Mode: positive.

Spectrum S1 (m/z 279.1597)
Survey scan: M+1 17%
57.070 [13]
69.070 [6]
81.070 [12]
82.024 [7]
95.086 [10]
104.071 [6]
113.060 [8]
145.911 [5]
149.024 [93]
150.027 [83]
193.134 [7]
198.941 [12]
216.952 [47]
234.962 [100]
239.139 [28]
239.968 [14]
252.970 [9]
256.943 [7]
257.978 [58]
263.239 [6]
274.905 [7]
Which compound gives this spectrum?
Ion formula C16H23O4+; adduct and structure open. Much of the strong signal is not assigned to this ion. Retention 13.2 min. Collision energy 40.

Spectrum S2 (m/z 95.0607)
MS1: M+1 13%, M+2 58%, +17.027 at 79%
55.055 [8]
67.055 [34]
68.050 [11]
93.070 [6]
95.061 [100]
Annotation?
Ion C5H7N2+, likely [M+H]+ of C5H6N2; structure open. Retention 13.2 min. Collision energy 40.

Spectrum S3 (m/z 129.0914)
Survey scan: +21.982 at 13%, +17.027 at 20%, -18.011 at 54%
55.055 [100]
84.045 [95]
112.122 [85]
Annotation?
Ion C7H13O2+, likely [M+H]+ of C7H12O2; structure open. Retention 13.2 min. Collision energy 40.

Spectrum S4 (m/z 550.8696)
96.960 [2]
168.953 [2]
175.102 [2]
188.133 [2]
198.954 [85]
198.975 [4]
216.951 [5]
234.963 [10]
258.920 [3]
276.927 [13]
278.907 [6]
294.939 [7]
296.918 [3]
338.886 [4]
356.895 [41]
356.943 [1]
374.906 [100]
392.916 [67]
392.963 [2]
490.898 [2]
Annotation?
Reads as inorganic or metal-containing ion. Estimated probability 0.80. The spectrum may be mixed. Retention 13.2 min. Collision energy 40.

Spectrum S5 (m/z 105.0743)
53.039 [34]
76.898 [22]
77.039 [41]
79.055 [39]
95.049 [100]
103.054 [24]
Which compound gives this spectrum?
Ion formula probably C4H10NO2+. What was isolated is the M+1 isotope of that ion. The spectrum may be mixed. Retention 13.2 min. Collision energy 40.

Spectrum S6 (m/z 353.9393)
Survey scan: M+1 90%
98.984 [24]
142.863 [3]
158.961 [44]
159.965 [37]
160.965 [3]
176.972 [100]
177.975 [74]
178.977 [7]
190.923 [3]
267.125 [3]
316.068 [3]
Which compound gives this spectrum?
Reads as inorganic or metal-containing ion. Estimated probability 0.80. Retention 13.2 min. Collision energy 40.

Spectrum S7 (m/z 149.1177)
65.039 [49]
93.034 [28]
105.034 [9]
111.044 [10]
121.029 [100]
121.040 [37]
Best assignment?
Ion formula probably C7H17O3+. The spectrum may be mixed. Retention 13.2 min. Collision energy 40.

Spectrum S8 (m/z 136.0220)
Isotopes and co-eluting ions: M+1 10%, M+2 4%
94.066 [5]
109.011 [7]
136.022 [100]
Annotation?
Ion formula probably C7H6NS+. Estimated probability 0.73. Retention 13.2 min. Collision energy 40.
Assigned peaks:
109.011 C6H5S+
136.022 precursor

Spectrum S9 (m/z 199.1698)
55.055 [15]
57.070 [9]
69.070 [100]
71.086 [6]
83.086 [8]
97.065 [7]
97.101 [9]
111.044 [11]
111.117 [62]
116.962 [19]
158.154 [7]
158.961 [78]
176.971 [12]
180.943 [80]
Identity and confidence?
Ion formula C12H23O2+; adduct and structure open. The spectrum may be mixed. Retention 13.2 min. Collision energy 40.

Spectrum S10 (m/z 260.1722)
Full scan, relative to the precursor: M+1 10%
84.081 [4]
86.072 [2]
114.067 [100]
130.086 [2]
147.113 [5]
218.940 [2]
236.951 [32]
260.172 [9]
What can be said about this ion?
Low-mass fragments fit 147.113 C6H15N2O2+, 114.067 C4H8N3O+. Retention 13.2 min. Collision energy 40.

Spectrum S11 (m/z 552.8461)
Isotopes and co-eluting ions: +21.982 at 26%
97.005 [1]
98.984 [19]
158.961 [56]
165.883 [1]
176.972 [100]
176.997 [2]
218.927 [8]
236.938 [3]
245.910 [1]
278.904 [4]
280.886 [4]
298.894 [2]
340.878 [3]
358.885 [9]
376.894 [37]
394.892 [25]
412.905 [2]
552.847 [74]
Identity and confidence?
Reads as inorganic or metal-containing ion. Estimated probability 0.80. Retention 13.2 min. Collision energy 40.

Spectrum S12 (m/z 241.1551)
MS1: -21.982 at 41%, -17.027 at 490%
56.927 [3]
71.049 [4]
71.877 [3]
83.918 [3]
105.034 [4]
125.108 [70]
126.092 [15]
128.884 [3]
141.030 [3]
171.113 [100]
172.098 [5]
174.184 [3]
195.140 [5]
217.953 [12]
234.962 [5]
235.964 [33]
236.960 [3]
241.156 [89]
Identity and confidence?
Ion formula probably C12H21N2O3+. Estimated probability 0.64. Retention 13.2 min. Collision energy 40.
Assigned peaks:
71.049 C4H7O+
125.108 C7H13N2+
126.092 C7H12NO+
171.113 C8H15N2O2+
172.098 C8H14NO3+
241.156 precursor

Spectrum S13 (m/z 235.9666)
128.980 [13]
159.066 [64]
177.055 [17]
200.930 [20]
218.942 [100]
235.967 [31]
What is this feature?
Reads as inorganic or metal-containing ion. Estimated probability 0.80. The spectrum may be mixed. Retention 13.2 min. Collision energy 40.

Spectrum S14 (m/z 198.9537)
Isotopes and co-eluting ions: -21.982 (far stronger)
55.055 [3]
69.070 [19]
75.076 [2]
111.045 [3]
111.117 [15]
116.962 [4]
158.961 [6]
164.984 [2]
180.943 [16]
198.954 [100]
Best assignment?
Ion formula CH6NaO6P2+; adduct and structure open. Retention 13.3 min. Collision energy 40.

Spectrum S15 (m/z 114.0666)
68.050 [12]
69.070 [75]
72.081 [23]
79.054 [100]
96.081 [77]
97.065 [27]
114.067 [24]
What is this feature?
Ion formula C4H8N3O+; adduct and structure open. This scan alone may not settle the call. The spectrum may be mixed. Retention 13.3 min. Collision energy 40.

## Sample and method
Acquired on: Thermo Q Exactive HF-X Orbitrap
Preparation in this study: Serum extracted with 10 volumes ice-cold 80% methanol with 13C6-hippuric acid internal standard; HILIC (SeQuant ZIC-pHILIC) LC-MS on Q Exactive HF-X, full MS with polarity switching; pooled QC with data-dependent MS/MS.
Run type: pooled QC
Method: positive ion data-dependent MS/MS
This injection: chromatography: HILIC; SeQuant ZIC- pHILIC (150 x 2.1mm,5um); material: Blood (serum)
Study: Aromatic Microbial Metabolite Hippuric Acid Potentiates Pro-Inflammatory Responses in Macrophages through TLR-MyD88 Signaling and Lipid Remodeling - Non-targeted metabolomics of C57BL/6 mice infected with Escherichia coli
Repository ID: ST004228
